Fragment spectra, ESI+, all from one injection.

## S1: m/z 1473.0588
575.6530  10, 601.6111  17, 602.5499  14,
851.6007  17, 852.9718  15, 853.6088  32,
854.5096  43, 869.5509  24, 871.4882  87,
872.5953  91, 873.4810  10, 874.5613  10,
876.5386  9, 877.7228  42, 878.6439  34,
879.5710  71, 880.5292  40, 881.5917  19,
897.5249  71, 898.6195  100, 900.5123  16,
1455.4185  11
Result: Best ion formula, uncertain: C81H152NO17P2+. A better scan would help confirm this. Much of the strong signal is not assigned to this ion. Retention time: 25.6 min.

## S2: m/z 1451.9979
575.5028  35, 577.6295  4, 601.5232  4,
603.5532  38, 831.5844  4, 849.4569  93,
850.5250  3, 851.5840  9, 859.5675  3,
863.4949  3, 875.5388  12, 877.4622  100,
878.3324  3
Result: Best ion formula, uncertain: C79H146NaO17P2+. A better scan would help confirm this. Much of the strong signal is not assigned to this ion. Retention time: 25.6 min.

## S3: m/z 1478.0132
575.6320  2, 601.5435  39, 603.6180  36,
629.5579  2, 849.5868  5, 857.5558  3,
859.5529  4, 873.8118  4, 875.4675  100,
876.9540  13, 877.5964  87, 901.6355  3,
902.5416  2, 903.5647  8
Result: Best ion formula, uncertain: C81H148NaO17P2+. A better scan would help confirm this. Much of the strong signal is not assigned to this ion. Retention time: 25.6 min.

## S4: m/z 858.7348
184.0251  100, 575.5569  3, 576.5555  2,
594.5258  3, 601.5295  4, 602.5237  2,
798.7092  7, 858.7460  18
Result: Best ion formula, uncertain: C50H101NO7P+. A better scan would help confirm this. Retention time: 25.8 min.

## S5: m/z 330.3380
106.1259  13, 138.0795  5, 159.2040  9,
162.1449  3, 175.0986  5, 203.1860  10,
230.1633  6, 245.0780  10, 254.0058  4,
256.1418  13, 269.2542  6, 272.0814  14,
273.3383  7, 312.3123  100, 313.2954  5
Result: Best ion formula, uncertain: C20H44NO2+. Much of the strong signal is not assigned to this ion. Retention time: 25.8 min.

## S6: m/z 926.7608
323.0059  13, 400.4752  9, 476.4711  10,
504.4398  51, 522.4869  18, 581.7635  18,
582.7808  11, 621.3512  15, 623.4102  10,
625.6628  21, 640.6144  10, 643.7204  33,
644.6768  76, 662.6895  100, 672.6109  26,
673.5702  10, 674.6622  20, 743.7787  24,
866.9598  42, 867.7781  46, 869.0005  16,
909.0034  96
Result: Best ion formula, uncertain: C54H105NO8P+. This ion alone may not settle the call. Retention time: 25.9 min.

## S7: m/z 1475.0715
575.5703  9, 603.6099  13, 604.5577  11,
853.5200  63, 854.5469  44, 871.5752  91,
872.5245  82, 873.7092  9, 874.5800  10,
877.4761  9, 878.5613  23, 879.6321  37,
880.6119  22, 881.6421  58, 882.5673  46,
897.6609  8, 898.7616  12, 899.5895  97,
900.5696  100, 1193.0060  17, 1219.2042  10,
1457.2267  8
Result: Best ion formula, uncertain: C81H154NO17P2+. A better scan would help confirm this. Much of the strong signal is not assigned to this ion. Retention time: 25.9 min.

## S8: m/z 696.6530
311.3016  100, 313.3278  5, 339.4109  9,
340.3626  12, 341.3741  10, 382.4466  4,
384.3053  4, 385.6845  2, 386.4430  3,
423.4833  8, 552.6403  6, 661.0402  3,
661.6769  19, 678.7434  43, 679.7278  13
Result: Best ion formula, uncertain: C43H86NO5+. Much of the strong signal is not assigned to this ion. Retention time: 25.9 min.

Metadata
Source: Homo sapiens
Instrument: LTQ Orbitrap Velos
Study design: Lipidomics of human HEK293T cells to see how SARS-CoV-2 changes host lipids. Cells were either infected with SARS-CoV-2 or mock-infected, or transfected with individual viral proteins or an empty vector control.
Strain: HEK293T
Material: cells
Treatment: viral protein ORF3a plasmid
Time: 48 h
Data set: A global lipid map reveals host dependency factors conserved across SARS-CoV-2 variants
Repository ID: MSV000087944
